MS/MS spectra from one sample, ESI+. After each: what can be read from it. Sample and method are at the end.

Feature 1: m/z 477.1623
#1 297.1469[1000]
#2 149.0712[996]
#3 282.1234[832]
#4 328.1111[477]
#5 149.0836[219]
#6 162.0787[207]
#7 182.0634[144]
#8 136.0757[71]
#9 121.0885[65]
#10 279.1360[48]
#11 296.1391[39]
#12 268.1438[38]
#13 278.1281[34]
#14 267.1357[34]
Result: No formula scored well. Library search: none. Retention 3.0 min.

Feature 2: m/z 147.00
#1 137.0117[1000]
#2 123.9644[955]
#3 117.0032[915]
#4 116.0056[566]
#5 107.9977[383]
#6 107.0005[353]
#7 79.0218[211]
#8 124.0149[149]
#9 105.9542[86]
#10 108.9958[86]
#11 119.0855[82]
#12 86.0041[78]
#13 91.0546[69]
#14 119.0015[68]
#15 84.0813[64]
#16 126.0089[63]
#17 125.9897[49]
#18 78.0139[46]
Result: No formula scored well. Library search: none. Retention 3.0 min.

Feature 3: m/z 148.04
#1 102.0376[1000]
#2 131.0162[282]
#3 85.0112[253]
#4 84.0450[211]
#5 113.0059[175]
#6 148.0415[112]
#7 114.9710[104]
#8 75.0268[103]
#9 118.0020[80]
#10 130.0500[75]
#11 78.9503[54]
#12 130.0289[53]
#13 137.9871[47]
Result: Low-mass fragments fit 84.0450 C4H6NO+. Possible markers: 84.0450 (glutamate or glutamine fragment). No formula scored well. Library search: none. Retention 3.0 min.

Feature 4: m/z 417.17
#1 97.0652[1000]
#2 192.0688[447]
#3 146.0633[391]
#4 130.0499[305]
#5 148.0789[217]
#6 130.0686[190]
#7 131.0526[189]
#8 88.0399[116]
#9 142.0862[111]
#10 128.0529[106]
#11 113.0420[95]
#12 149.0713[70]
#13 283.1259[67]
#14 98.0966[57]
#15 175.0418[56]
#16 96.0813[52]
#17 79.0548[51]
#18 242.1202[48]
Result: Low-mass fragments fit 130.0499 C5H8NO3+, 98.0966 C6H12N+, 97.0652 C6H9O+, 96.0813 C6H10N+, 88.0399 C3H6NO2+, 79.0548 C6H7+. No formula scored well. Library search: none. Retention 3.0 min.

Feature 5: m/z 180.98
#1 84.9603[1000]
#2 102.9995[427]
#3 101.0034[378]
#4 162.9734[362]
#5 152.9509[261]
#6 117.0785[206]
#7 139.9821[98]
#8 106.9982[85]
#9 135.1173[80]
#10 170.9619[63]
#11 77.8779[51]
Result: Likely inorganic or metal-containing ion. Retention 3.1 min.

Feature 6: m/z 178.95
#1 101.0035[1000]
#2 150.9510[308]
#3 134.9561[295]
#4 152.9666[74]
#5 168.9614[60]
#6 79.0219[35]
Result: Likely inorganic or metal-containing ion. Retention 3.1 min.

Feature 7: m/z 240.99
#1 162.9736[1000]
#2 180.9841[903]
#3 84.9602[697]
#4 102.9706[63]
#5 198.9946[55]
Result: Likely inorganic or metal-containing ion. Retention 3.1 min.

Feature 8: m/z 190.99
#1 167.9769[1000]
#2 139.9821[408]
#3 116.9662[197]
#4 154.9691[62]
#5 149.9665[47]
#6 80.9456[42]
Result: Likely inorganic or metal-containing ion. Retention 3.1 min.

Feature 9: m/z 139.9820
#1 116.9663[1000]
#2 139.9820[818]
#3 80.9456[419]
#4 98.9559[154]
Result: Likely inorganic or metal-containing ion. Retention 3.1 min.

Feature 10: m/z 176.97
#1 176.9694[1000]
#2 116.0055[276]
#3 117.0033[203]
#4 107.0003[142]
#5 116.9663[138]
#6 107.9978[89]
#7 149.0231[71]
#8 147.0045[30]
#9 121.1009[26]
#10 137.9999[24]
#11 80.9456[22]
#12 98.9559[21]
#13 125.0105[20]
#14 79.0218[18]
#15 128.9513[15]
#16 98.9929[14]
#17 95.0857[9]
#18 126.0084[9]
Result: Likely inorganic or metal-containing ion. A better scan would help confirm this. Retention 3.1 min.

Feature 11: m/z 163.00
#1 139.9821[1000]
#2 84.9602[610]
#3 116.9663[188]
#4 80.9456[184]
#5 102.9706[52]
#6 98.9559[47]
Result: Likely inorganic or metal-containing ion. Retention 3.1 min.

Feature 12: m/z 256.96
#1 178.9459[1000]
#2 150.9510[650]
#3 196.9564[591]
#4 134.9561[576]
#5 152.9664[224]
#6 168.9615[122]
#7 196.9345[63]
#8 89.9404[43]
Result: Likely inorganic or metal-containing ion. Retention 3.2 min.

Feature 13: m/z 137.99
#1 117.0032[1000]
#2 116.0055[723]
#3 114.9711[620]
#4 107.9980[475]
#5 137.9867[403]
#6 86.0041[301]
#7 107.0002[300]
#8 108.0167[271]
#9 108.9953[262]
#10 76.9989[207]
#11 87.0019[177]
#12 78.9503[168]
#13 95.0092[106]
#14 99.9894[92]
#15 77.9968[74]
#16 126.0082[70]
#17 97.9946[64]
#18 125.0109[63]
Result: Likely inorganic or metal-containing ion. A better scan would help confirm this. Retention 3.2 min.

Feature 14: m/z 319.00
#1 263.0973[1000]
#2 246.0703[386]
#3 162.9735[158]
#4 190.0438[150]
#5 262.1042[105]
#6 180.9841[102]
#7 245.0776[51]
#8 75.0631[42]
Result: Likely inorganic or metal-containing ion. A better scan would help confirm this. Retention 3.2 min.

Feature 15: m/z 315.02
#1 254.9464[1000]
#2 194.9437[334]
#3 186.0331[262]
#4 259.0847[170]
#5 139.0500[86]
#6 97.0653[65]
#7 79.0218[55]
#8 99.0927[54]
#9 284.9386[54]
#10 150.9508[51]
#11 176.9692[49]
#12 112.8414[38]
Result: Low-mass fragments fit 99.0927 C5H11N2+, 97.0653 C6H9O+. No formula scored well. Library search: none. Retention 3.2 min.

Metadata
Instrument: Q Exactive
Sample: dose: 10 uM; run type: standard; method: Q Exactive; material: mixture of 137 standard compounds
Data set: 137 Standarts QE No Background
Tags: Calibration Curve, 137 Standards
